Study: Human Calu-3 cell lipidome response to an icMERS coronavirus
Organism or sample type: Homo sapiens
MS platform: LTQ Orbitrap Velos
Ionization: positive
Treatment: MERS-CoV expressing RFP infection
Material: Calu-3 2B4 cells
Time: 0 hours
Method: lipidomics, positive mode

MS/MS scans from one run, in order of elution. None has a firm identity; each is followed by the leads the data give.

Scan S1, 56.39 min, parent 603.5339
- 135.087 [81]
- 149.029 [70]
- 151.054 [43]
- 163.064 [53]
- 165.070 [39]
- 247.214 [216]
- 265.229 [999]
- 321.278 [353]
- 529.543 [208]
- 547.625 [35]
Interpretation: Tentative composition C39H71O4+. This scan alone may not settle the call.

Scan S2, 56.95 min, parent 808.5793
- 146.982 [613] (C2H5NaO4P+)
- 184.073 [593]
- 185.077 [20]
- 465.238 [21]
- 467.254 [18]
- 603.535 [339] (C39H71O4+)
- 625.517 [999]
- 749.509 [539] (C41H75NaO8P+ loss of C3H9N)
- 808.583 [317] (precursor)
Interpretation: Tentative composition C44H84NNaO8P+. Class: Glycerophospholipids. Confidence 0.77.

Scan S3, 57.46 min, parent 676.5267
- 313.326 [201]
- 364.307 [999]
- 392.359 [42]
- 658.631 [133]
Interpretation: Tentative composition C37H75NO7P+. This scan alone may not settle the call.

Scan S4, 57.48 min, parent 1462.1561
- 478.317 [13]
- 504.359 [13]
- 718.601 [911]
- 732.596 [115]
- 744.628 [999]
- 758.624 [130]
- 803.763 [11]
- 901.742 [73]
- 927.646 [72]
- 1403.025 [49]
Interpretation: Tentative composition C80H164N2NaO14P2+. Another ion of the same compound would help confirm this. Much of the strong signal is not assigned to this ion.

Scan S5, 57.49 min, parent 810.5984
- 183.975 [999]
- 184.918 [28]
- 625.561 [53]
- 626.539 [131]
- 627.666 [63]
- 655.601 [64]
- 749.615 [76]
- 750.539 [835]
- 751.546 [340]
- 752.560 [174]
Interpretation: Ion formula C46H85NO8P+; adduct and structure open. This scan alone may not settle the call.

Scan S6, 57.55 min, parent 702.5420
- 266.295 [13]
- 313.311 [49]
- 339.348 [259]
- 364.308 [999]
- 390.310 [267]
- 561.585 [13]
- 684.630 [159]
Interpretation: Tentative composition C39H77NO7P+. This scan alone may not settle the call.

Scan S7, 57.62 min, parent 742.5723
- 146.982 [203] (C2H5NaO4P+)
- 184.073 [164]
- 537.524 [345] (C35H69O3+)
- 559.506 [108]
- 682.483 [31]
- 683.498 [999] (C37H73NaO7P+ loss of C3H9N)
- 742.572 [290] (precursor)
Interpretation: Tentative composition C40H82NNaO7P+. Class: Glycerophospholipids. Confidence 0.71.

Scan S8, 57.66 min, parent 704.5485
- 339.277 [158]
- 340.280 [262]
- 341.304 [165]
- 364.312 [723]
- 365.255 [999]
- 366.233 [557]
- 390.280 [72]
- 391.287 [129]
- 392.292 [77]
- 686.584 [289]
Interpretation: Tentative composition C39H77NO7P+. What was isolated is the M+2 isotope of that ion. Confidence 0.60.
